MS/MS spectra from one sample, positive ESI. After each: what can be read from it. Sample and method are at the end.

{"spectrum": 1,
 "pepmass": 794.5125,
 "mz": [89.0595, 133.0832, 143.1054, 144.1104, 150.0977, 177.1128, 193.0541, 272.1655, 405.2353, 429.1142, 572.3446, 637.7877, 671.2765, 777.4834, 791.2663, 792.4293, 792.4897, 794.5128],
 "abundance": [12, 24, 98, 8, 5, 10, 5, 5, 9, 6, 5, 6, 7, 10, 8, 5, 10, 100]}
Neutral losses: NH3 to 777.4834. By mass alone: 89.0595 C4H9O2+. No confident formula. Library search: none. tR 4.5 min.

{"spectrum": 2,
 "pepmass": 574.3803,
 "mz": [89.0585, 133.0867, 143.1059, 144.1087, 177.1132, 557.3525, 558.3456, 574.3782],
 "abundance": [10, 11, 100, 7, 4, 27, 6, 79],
 "ion": ["C4H9O2+", "", "C8H15O2+", "", "", "C26H53O12+ loss of NH3", "C25H52NO12+ loss of CH4", "precursor"]}
[M+NH4]+ of C26H52O12; best candidate, uncertain: CCCCCC(=O)OCCOCCOCCOCCOCCOCCOCCOCCOCCOCCO. Class: Fatty Acyls. Estimated probability 0.70. tR 4.3 min.
Structure candidates for C26H52O12 [M+NH4]+, most likely first: CCCCCC(=O)OCCOCCOCCOCCOCCOCCOCCOCCOCCOCCO, p=0.70; CCC(C)(C)C(=O)OCCOCCOCCOCCOCCOCCOCCOCCOCCOCCO, p=0.04; not listed, p=0.26

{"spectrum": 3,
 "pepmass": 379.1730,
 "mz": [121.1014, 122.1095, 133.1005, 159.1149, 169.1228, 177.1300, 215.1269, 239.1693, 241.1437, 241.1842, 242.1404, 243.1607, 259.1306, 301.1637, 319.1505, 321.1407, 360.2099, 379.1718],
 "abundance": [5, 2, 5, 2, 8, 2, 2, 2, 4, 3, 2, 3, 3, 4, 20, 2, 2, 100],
 "ion": ["C9H13+", "", "C10H13+", "", "", "", "C11H19O4+ loss of C7H9NaO3", "", "", "", "", "", "C16H19O3+ loss of C2H9NaO4", "C15H25O6+ loss of C3H3NaO", "C16H24NaO5+ loss of C2H4O2", "", "", "precursor"]}
Likely formula C18H28O7 ([M+Na]+, ion C18H28NaO7+). This scan alone may not settle the call. Estimated probability 0.92. tR 4.5 min.

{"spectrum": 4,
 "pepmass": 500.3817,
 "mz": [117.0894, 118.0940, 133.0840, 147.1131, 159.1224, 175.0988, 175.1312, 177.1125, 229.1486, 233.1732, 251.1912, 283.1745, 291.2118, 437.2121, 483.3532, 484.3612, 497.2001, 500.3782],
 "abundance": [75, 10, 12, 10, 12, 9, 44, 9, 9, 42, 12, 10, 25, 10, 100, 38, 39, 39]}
Neutral losses: NH3 to 483.3532. Formula candidates: C28H51N3NaO3+ 0.16. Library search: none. tR 4.4 min.

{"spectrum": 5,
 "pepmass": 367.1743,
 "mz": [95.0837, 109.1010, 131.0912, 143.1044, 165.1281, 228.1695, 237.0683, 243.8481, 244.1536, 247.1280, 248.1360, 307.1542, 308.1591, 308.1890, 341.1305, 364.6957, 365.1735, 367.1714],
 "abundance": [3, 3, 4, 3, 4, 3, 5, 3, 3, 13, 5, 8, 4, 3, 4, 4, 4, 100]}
By mass alone: 109.1010 C8H13+. No confident formula. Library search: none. tR 4.4 min.

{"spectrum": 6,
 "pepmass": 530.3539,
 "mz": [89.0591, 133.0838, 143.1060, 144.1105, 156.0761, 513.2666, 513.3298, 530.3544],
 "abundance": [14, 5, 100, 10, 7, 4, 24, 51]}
By mass alone: 156.0761 C6H10N3O2+, 143.1060 C8H15O2+, 89.0591 C4H9O2+. No confident formula. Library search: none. tR 4.3 min.

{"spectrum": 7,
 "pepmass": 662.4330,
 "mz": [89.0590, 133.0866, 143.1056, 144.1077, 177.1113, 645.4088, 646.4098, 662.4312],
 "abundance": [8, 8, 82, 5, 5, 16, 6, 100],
 "ion": ["C4H9O2+", "", "C8H15O2+", "", "C8H17O4+", "", "", "precursor"]}
[M+NH4]+ of C30H60O14, probably CCCCCC(=O)OCCOCCOCCOCCOCCOCCOCCOCCOCCOCCOCCOCCO. Estimated probability 0.71. tR 4.4 min.
Structure candidates for C30H60O14 [M+NH4]+, most likely first: CCCCCC(=O)OCCOCCOCCOCCOCCOCCOCCOCCOCCOCCOCCOCCO, p=0.71; not listed, p=0.29

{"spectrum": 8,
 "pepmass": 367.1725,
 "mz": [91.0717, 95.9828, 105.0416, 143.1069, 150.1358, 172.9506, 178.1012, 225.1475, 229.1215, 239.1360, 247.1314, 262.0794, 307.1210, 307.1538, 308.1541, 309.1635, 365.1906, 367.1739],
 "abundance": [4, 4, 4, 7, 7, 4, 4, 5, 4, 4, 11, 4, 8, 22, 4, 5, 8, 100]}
No confident formula. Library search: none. tR 4.4 min.

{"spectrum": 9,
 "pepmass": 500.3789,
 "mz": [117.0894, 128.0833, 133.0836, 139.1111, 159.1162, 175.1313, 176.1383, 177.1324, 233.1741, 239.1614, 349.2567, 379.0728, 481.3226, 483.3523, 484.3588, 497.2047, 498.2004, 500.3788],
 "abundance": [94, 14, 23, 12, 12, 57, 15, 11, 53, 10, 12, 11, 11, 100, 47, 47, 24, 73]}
Likely PPG (8), CC(O)COC(C)COC(C)COC(C)COC(C)COC(C)COC(C)COC(C)CO or a close isomer (C24H50O9, [M+NH4]+). tR 4.4 min.

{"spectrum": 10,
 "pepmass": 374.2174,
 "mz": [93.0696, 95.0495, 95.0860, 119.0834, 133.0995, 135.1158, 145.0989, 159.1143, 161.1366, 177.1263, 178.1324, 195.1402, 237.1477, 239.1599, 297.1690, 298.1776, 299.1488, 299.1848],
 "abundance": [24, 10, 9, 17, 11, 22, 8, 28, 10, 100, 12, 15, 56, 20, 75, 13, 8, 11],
 "ion": ["C7H9+", "C6H7O+", "C7H11+", "", "", "C10H15+", "", "", "", "C12H17O+ loss of C6H15NO6", "", "", "C14H21O3+ loss of C4H11NO4", "", "C16H25O5+ loss of C2H7NO2", "", "", "C16H27O5+ loss of C2H5NO2"]}
Likely formula C18H28O7 ([M+NH4]+, ion C18H32NO7+). This scan alone may not settle the call. Estimated probability 0.72. tR 4.5 min.

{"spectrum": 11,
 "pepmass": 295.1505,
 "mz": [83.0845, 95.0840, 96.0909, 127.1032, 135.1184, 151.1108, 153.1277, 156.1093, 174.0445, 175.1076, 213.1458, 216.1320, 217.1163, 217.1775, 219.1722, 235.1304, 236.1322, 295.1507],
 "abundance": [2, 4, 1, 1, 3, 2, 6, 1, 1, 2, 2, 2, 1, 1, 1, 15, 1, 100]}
Tentative composition C14H24NaO5+. This scan alone may not settle the call. tR 4.3 min.

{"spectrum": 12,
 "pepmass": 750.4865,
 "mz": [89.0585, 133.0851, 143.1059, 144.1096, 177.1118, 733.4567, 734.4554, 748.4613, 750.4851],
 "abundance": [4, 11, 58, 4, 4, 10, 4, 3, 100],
 "ion": ["C4H9O2+", "C6H13O3+", "C8H15O2+", "", "C8H17O4+", "C34H69O16+ loss of NH3", "", "", "precursor"]}
Likely formula C34H68O16 ([M+NH4]+, ion C34H72NO16+). Estimated probability 0.84. tR 4.4 min.
Structure candidates for C34H68O16 [M+NH4]+, most likely first: CCCCCC(=O)OCCOCCOCCOCCOCCOCCOCCOCCOCCOCCOCCOCCOCCOCCO (in silico), p=0.20; not listed, p=0.80

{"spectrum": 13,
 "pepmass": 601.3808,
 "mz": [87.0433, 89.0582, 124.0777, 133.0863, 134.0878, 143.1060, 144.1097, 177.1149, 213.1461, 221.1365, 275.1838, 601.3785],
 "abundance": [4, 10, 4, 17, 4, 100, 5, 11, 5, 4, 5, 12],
 "ion": ["C4H7O2+", "", "", "", "", "C8H15O2+", "", "", "", "C10H21O5+", "C14H27O5+", "precursor"]}
Tentative composition C28H57O13+. This scan alone may not settle the call. Estimated probability 0.81. tR 4.4 min.
Structure candidates for C28H56O13 [M+H]+, most likely first: CCC(C)(C)C(=O)OCCOCCOCCOCCOCCOCCOCCOCCOCCOCCOCCO, p=0.14; CCCCCC(=O)OCCOCCOCCOCCOCCOCCOCCOCCOCCOCCOCCO, p=0.03; not listed, p=0.83

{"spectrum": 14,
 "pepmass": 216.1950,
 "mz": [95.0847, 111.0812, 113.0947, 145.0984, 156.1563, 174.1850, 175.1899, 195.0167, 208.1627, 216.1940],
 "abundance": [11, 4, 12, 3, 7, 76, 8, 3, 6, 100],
 "ion": ["C7H11+ loss of C5H15NO2", "", "C7H13O+ loss of C5H13NO", "", "", "C10H24NO+ loss of C2H2O", "", "", "", "precursor"]}
Likely formula C12H25NO2 ([M+H]+, ion C12H26NO2+). This scan alone may not settle the call. Estimated probability 0.75. tR 4.4 min.

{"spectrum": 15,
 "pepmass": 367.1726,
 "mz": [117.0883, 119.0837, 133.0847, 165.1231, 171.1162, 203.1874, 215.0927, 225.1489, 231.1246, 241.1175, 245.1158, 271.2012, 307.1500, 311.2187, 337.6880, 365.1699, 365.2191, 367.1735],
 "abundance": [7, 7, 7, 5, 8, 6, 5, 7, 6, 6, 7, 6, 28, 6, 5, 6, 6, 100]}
Neutral losses: C2H4O2 to 307.1500. By mass alone: 171.1162 C13H15+. No confident formula. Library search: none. tR 4.5 min.

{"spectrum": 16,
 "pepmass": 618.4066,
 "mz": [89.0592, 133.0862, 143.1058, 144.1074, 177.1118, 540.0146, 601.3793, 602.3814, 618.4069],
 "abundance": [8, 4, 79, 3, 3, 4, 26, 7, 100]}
Neutral losses: NH3 to 601.3793. By mass alone: 143.1058 C8H15O2+, 89.0592 C4H9O2+. Formula candidates: C32H57N3NaO7+ 0.15. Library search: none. tR 4.4 min.

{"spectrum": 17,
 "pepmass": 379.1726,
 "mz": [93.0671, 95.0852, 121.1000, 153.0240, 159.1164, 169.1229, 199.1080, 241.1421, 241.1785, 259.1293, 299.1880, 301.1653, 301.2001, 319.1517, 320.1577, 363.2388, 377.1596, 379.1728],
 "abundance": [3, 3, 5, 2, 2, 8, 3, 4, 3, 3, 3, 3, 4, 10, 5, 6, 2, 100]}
Tentative composition C18H28NaO7+. tR 4.5 min.

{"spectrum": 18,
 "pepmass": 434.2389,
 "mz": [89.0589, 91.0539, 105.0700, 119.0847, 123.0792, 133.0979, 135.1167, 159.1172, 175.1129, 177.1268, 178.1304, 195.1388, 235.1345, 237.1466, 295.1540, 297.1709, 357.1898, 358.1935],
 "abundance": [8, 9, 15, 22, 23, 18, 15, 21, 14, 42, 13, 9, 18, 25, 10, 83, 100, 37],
 "ion": ["C4H9O2+", "C7H7+", "C8H9+", "C9H11+", "C8H11O+", "", "C10H15+", "", "", "C12H17O+", "", "", "C17H17N+•", "C14H21O3+ loss of C6H15NO6", "", "C19H23NO2+•", "C18H29O7+ loss of C2H7NO2", ""]}
The ion is C20H36NO9+. This scan alone may not settle the call. Estimated probability 0.96. tR 4.3 min.

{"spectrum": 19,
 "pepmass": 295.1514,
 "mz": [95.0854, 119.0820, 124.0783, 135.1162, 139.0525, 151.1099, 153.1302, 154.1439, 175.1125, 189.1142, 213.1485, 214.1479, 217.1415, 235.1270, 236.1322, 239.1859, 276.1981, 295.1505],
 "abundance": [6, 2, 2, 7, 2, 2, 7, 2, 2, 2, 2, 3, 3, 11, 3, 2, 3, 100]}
Tentative composition C14H24NaO5+. This scan alone may not settle the call. tR 4.3 min.

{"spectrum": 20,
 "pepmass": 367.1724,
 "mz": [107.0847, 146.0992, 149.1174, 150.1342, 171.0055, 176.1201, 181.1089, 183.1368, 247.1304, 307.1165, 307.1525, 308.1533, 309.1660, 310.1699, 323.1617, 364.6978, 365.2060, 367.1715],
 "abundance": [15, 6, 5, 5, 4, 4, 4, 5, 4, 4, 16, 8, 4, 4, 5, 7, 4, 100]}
Tentative composition C17H28NaO7+. tR 4.4 min.

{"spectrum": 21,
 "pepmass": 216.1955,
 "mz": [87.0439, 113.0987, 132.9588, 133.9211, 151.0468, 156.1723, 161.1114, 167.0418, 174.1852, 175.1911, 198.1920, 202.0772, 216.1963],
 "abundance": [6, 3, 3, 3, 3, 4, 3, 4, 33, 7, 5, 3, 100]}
Neutral losses: C2H2O to 174.1852. By mass alone: 87.0439 C4H7O2+. No confident formula. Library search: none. tR 4.5 min.

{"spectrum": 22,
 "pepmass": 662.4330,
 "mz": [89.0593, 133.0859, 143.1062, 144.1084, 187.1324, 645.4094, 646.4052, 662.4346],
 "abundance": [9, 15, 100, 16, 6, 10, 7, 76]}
By mass alone: 143.1062 C8H15O2+, 133.0859 C6H13O3+, 89.0593 C4H9O2+. No confident formula. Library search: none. tR 4.4 min.

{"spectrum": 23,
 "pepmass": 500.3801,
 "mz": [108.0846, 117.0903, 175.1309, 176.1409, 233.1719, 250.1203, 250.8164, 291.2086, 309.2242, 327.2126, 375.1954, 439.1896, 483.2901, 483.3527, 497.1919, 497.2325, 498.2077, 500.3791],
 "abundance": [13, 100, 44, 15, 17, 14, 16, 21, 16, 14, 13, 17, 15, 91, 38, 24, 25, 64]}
Tentative composition C24H54NO9+. This scan alone may not settle the call. tR 4.4 min.

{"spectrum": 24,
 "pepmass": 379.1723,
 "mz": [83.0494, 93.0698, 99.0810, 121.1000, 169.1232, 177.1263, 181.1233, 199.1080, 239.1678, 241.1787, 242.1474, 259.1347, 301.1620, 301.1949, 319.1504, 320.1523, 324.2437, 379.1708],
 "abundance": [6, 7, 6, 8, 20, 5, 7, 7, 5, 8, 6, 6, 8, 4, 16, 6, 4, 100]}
Tentative composition C18H28NaO7+. tR 4.5 min.

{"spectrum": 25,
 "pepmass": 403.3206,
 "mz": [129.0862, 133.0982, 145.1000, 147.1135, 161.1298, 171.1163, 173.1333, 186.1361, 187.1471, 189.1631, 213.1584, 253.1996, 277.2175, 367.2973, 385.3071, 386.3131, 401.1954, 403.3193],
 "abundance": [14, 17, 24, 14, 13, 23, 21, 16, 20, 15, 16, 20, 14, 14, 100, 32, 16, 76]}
The ion is C26H43O3+. tR 4.5 min.

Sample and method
Species: Homo sapiens
MS platform: maXis impact HD
This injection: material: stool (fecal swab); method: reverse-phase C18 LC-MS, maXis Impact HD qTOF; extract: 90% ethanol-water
Project: American Gut Phase 1 - Metabolomics
Tags: human, stool, fecal, metabolome
